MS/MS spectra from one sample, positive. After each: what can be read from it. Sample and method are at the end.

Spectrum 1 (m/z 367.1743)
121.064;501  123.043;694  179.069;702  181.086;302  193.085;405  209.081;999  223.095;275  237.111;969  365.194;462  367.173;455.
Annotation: Best ion formula, uncertain: C17H28NaO7+. The call may need more than this one scan. RT = 779 s.
Peak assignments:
- 367.173 C17H28NaO7+ (precursor)
- 223.095 C10H16NaO4+ (loss of C7H12O3)
- 193.085 C9H14NaO3+ (loss of C8H14O4)

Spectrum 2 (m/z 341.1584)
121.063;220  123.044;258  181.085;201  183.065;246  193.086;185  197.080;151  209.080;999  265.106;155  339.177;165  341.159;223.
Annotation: Best ion formula, uncertain: C15H26NaO7+. This ion alone may not settle the call. RT = 781 s.
Peak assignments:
- 341.159 C15H26NaO7+ (precursor)
- 265.106 C12H18NaO5+ (loss of C3H8O2)
- 193.086 C9H14NaO3+ (loss of C6H12O4)
- 183.065 C7H12NaO4+ (loss of C8H14O3)
- 181.085 C8H14NaO3+ (loss of C7H12O4)

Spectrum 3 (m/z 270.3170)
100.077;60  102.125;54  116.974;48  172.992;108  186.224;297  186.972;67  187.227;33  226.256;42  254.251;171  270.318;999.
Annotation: Best ion formula, uncertain: C18H40N+. RT = 793 s

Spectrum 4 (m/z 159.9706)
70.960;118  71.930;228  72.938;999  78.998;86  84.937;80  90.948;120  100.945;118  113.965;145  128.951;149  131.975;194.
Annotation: Likely inorganic or metal-containing ion. RT = 807 s

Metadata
Acquired on: maXis
Preparation in this study: Foodomics extraction protocol for silage samples; LC-MS on a maXis QTOF instrument.
Sample: run type: standard
Project: Corn silage samples 2017-2018
Repository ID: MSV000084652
